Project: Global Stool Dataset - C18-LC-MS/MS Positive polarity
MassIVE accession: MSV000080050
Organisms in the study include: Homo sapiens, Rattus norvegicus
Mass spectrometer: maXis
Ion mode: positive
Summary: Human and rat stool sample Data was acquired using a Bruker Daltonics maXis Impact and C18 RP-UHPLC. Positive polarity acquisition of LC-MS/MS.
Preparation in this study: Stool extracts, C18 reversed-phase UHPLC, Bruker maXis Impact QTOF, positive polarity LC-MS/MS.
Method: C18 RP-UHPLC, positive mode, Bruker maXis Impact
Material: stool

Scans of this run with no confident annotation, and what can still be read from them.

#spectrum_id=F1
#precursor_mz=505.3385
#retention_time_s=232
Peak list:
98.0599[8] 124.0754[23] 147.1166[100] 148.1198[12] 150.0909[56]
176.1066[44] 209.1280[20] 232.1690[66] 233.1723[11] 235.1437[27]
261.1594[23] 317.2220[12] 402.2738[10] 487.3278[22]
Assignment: Mass differences fit H2O to 487.3278. Fragments with one fitting formula: 147.1166 C11H15+. Formula candidates: C27H45N4O5+ (100% of fragment height).

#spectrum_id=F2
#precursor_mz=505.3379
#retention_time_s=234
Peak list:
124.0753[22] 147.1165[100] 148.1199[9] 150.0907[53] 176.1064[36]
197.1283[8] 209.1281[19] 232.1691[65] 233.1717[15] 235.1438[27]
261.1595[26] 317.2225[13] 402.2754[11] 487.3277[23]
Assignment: Mass differences fit H2O to 487.3277. Fragments with one fitting formula: 147.1165 C11H15+. Formula candidates: C27H45N4O5+ (97% of fragment height).

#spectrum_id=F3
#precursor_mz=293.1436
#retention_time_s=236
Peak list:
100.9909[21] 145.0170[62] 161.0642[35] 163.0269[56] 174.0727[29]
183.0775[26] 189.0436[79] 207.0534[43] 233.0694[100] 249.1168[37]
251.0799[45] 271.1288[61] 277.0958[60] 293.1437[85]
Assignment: Likely calcium adduct ion: CaC15H25O3+.

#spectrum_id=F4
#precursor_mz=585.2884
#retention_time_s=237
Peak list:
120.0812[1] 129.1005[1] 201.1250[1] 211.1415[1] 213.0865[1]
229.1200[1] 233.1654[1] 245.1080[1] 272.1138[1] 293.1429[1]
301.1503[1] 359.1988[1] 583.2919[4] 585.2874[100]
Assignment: Fragments with one fitting formula: 120.0812 C8H10N+. Commonly read as 120.0812 (phenylalanine immonium), though other structures fit.

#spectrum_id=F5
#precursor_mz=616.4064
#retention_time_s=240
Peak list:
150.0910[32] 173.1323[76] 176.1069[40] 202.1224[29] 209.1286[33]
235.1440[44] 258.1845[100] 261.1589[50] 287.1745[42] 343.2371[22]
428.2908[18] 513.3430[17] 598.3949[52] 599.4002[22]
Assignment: Mass differences fit H2O to 598.3949. Fragments with one fitting formula: 173.1323 C13H17+.

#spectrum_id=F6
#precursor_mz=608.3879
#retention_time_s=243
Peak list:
131.0700[4][C6H11O3+] 133.0860[100][C6H13O3+] 134.0890[8] 175.0962[6][C8H15O4+] 177.1121[61][C8H17O4+]
178.1156[5] 221.1382[13][C10H21O5+] 265.1634[6][C12H25O6+] 309.1899[3] 315.1567[13][C19H23O4+]
315.6581[3] 591.3589[19][C26H55O14+ (loss of NH3)] 592.3663[7] 608.3843[8][C26H58NO14+ precursor]
Assignment: Likely HO-PEG13-OH, OCCOCCOCCOCCOCCOCCOCCOCCOCCOCCOCCOCCOCCO (C26H54O14, [M+NH4]+). Likely class: Organooxygen compounds.
Ranked candidates for C26H54O14 [M+NH4]+: HO-PEG13-OH, OCCOCCOCCOCCOCCOCCOCCOCCOCCOCCOCCOCCOCCO 74%; none of these 26%

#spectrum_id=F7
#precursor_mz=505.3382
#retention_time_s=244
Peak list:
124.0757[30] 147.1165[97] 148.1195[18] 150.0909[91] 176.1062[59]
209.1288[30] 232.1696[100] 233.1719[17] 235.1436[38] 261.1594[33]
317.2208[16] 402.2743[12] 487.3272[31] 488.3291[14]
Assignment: Mass differences fit H2O to 487.3272. Fragments with one fitting formula: 147.1165 C11H15+. Formula candidates: C27H45N4O5+ (96% of fragment height).

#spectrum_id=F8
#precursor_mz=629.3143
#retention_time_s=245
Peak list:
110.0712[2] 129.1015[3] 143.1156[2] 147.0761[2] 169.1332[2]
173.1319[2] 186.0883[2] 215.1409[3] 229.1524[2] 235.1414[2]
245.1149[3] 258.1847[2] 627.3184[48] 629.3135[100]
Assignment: Best ion formula, uncertain: C26H54KO14+. Another ion of the same compound would help confirm this.
